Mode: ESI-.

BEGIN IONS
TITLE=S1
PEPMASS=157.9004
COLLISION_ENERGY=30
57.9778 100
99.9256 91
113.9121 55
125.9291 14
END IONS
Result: Reads as inorganic or metal-containing ion. Retention time: 0.4 min.

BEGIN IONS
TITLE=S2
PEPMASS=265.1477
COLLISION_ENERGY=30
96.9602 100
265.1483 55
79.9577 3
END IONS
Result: [M-H]- of C12H26O4S; probably Dodecyl sulfate, CCCCCCCCCCCCOS(=O)(=O)O or a near isomer. Likely class: Organic sulfuric acids and derivatives. Retention time: 0.4 min.
Ranked candidates for C12H26O4S [M-H]-: Dodecyl sulfate, CCCCCCCCCCCCOS(=O)(=O)O 0.81; other 0.19
Peaks: 96.9602 = HO4S-; 265.1483 = C12H25O4S- (precursor)

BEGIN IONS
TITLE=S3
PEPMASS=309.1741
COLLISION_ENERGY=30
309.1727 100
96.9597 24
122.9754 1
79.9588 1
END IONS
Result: [M-H]- of C14H30O5S; probably C12-ae1s (tentative), CCCCCCCCCCCCOCCOS(=O)(=O)O or a near isomer. Likely class: Organic sulfuric acids and derivatives. Retention time: 0.4 min.
Ranked candidates for C14H30O5S [M-H]-: C12-ae1s (tentative), CCCCCCCCCCCCOCCOS(=O)(=O)O 0.81; other 0.19
Peaks: 96.9597 = HO4S-; 122.9754 = C2H3O4S-; 309.1727 = C14H29O5S- (precursor)

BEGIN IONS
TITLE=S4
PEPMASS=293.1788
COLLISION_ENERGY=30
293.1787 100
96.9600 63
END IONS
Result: Ion C14H29O4S-, likely [M-H]- of C14H30O4S; structure open. Retention time: 0.4 min.
Ranked candidates for C14H30O4S [M-H]-: Myristyl sulfate, CCCCCCCCCCCCCCOS(=O)(=O)O 0.30; sodium-tetradecyl-sulfate, CCCCC(CC)CCC(CC(C)C)OS(=O)(=O)O 0.14; other 0.56
Peaks: 96.9600 = HO4S-; 293.1787 = C14H29O4S- (precursor)

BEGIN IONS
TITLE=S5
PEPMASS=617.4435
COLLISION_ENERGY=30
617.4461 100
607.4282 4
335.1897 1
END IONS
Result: Best ion formula, uncertain: C37H61O7-. Another ion of the same compound would help confirm this. Retention time: 0.4 min.

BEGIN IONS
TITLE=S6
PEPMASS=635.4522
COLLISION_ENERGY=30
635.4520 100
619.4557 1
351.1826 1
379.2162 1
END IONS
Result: Best ion formula, uncertain: C37H63O8-. This scan alone may not settle the call. Retention time: 0.4 min.

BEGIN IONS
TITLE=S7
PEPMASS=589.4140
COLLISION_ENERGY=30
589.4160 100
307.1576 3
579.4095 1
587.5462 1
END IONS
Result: Best ion formula, uncertain: C32H63O5P2-. Retention time: 0.4 min.
Peaks: 307.1576 = C14H29O3P2-; 589.4160 = C32H63O5P2- (precursor)

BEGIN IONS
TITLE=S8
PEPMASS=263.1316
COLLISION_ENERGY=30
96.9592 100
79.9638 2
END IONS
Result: The ion is C12H23O4S-. Another ion of the same compound would help confirm this. Retention time: 0.4 min.
Peaks: 96.9592 = HO4S-

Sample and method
Species named by the depositors: Galaxea fascicularis, Clavularia inflata
Instrument: ABI Sciex 6600 TripleTOF
Material: whole coral holobiont
Treatment: control (27 °C)
Method: HILIC, negative mode
Time: 72 h
This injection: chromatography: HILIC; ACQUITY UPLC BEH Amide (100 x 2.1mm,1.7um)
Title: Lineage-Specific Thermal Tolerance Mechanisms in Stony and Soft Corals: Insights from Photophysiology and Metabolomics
